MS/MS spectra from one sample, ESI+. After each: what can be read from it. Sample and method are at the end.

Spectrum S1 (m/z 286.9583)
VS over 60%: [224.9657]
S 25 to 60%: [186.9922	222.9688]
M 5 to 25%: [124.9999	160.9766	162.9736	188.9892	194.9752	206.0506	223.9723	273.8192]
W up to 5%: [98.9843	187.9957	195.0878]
Best ion formula, uncertain: C6H13Cl3O4P+. The selected precursor is its M+2 isotope peak. RT 2433 s.

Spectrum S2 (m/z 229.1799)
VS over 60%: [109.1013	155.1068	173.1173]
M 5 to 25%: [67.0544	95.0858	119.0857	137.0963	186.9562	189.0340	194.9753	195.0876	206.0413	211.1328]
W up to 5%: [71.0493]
Ion C13H25O3+, likely [M+H]+ of C13H24O3; structure open. RT 2469 s.
Peak assignments: 67.0544: C5H7+; 71.0493: C4H7O+; 95.0858: C7H11+; 109.1013: C8H13+; 119.0857: C9H11+; 155.1068: C9H15O2+; 173.1173: C9H17O3+

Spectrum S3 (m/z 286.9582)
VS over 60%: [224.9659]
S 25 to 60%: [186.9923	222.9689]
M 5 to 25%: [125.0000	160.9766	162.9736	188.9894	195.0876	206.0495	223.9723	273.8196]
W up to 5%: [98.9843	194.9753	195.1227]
Best ion formula, uncertain: C6H13Cl3O4P+. The selected precursor is its M+2 isotope peak. RT 2444 s.

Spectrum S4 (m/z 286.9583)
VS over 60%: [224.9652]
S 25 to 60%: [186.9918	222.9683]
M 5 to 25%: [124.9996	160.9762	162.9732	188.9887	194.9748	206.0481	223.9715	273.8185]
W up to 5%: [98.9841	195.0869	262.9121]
Best ion formula, uncertain: C6H13Cl3O4P+. The selected precursor is its M+2 isotope peak. RT 2416 s.

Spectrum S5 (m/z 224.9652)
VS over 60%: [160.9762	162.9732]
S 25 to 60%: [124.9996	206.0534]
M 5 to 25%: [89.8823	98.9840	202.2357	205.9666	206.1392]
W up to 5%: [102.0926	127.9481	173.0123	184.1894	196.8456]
Reads as inorganic or metal-containing ion. RT 2417 s.

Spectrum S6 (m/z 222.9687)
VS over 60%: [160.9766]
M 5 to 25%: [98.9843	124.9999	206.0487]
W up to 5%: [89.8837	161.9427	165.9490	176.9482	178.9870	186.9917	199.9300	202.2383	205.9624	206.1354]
The ion is C4H10Cl2O4P+. May be an in-source fragment. RT 2432 s.

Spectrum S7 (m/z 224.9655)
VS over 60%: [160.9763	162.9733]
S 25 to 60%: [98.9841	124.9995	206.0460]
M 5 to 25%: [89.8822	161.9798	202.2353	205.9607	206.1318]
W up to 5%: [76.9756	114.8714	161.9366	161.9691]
Reads as inorganic or metal-containing ion. RT 2440 s.

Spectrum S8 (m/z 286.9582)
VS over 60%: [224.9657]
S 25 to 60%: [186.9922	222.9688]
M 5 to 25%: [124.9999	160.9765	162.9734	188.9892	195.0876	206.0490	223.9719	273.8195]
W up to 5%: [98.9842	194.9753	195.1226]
Best ion formula, uncertain: C6H13Cl3O4P+. The selected precursor is its M+2 isotope peak. RT 2449 s.

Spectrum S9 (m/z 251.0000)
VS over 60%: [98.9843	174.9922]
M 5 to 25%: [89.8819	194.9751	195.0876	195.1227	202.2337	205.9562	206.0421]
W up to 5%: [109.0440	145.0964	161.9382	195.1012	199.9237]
Best ion formula, uncertain: C6H14Cl2O4P+. RT 2475 s.

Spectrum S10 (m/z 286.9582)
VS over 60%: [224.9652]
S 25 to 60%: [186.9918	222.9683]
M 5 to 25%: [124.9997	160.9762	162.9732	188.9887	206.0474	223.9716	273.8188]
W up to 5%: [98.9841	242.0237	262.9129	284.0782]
Best ion formula, uncertain: C6H13Cl3O4P+. The selected precursor is its M+2 isotope peak. RT 2400 s.

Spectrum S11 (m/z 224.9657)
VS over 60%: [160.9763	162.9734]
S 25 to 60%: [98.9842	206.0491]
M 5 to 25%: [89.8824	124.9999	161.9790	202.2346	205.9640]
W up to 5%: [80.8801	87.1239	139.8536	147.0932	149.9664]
Reads as inorganic or metal-containing ion. RT 2398 s.

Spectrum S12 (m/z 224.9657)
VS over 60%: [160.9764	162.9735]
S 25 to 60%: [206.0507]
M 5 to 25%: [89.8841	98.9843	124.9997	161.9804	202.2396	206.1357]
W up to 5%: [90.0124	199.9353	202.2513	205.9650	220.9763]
Reads as inorganic or metal-containing ion. RT 2429 s.

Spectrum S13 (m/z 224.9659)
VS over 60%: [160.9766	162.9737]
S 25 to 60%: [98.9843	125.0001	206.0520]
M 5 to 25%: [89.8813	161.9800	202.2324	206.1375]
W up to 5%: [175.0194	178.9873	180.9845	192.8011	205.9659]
Reads as inorganic or metal-containing ion. RT 2445 s.

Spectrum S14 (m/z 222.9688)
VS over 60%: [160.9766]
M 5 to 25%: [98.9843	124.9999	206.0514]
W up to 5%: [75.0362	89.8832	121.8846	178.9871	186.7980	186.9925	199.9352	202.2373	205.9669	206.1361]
Best ion formula, uncertain: C4H10Cl2O4P+. May be an in-source fragment. RT 2422 s.

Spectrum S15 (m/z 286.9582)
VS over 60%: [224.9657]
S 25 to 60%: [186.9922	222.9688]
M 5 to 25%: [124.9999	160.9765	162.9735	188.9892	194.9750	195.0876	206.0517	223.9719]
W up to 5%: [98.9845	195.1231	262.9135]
Best ion formula, uncertain: C6H13Cl3O4P+. The selected precursor is its M+2 isotope peak. RT 2413 s.

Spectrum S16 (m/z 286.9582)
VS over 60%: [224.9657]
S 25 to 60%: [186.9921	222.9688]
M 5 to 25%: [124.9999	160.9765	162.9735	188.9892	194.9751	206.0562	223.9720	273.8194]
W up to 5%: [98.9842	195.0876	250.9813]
Best ion formula, uncertain: C6H13Cl3O4P+. The selected precursor is its M+2 isotope peak. RT 2423 s.

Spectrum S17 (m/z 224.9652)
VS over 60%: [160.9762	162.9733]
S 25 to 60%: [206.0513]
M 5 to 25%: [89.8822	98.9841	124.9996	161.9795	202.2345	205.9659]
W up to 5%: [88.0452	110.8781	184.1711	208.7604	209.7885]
Reads as inorganic or metal-containing ion. RT 2401 s.

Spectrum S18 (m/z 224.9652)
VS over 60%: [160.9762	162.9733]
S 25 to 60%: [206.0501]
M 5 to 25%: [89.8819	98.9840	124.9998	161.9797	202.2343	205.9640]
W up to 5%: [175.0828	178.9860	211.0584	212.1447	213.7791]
Reads as inorganic or metal-containing ion. RT 2455 s.

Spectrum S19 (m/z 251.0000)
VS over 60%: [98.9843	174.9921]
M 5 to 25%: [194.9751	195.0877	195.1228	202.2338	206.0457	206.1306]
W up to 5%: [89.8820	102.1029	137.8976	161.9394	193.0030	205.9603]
Best ion formula, uncertain: C6H14Cl2O4P+. RT 2478 s.

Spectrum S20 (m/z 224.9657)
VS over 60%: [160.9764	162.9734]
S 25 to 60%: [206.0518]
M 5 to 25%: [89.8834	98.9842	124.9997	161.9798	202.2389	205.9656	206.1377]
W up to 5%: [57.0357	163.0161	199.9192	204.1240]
Reads as inorganic or metal-containing ion. RT 2424 s.

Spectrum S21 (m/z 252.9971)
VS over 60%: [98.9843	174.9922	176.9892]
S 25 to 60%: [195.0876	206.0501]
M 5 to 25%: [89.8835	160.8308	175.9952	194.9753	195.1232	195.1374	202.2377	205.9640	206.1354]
Best ion formula, uncertain: C6H14Cl2O4P+. The selected precursor is its M+2 isotope peak. RT 2481 s.

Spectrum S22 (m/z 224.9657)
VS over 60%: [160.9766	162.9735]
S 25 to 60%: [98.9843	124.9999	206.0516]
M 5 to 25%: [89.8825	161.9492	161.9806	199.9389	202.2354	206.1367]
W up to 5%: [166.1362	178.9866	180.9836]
Reads as inorganic or metal-containing ion. RT 2414 s.

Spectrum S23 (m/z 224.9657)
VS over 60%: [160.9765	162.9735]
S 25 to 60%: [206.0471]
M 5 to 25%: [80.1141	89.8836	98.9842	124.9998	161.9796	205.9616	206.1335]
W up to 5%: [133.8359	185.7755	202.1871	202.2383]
Reads as inorganic or metal-containing ion. RT 2434 s.

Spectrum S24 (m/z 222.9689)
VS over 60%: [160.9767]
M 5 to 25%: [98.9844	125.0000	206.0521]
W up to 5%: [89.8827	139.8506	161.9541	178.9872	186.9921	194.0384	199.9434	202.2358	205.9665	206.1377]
The ion is C4H10Cl2O4P+. May be an in-source fragment. RT 2403 s.

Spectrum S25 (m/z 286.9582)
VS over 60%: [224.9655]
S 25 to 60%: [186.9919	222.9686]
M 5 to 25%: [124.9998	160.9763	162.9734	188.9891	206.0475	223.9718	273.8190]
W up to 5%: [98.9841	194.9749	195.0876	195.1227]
Best ion formula, uncertain: C6H13Cl3O4P+. The selected precursor is its M+2 isotope peak. RT 2438 s.

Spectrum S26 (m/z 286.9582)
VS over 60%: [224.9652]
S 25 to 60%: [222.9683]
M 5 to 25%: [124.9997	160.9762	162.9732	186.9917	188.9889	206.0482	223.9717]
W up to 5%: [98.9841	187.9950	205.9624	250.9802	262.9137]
Best ion formula, uncertain: C6H13Cl3O4P+. The selected precursor is its M+2 isotope peak. RT 2454 s.

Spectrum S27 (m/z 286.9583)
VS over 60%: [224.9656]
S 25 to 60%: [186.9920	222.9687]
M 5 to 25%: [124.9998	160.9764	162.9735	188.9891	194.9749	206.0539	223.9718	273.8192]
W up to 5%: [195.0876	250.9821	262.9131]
Best ion formula, uncertain: C6H13Cl3O4P+. The selected precursor is its M+2 isotope peak. RT 2407 s.

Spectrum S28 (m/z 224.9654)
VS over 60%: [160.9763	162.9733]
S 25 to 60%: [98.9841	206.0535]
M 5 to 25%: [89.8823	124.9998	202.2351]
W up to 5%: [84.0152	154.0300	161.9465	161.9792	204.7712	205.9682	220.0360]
Reads as inorganic or metal-containing ion. RT 2460 s.

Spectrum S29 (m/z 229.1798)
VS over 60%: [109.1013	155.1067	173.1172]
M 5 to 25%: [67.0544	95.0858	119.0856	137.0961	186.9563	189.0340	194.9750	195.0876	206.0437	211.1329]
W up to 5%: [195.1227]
Ion C13H25O3+, likely [M+H]+ of C13H24O3; structure open. RT 2472 s.
Peak assignments: 67.0544: C5H7+; 95.0858: C7H11+; 109.1013: C8H13+; 119.0856: C9H11+; 155.1067: C9H15O2+; 173.1172: C9H17O3+

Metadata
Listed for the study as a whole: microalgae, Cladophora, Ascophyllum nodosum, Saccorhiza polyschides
MS platform: LTQ Orbitrap
Preparation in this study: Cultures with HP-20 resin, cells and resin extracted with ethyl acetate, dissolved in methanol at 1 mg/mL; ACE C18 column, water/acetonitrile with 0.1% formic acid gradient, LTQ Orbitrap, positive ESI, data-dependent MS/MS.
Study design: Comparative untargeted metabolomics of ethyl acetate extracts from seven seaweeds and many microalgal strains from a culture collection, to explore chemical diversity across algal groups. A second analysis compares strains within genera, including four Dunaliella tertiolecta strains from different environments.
Run details: strain: CCAP 1070-2; material: microalgal culture extract; extract: ethyl acetate
Study: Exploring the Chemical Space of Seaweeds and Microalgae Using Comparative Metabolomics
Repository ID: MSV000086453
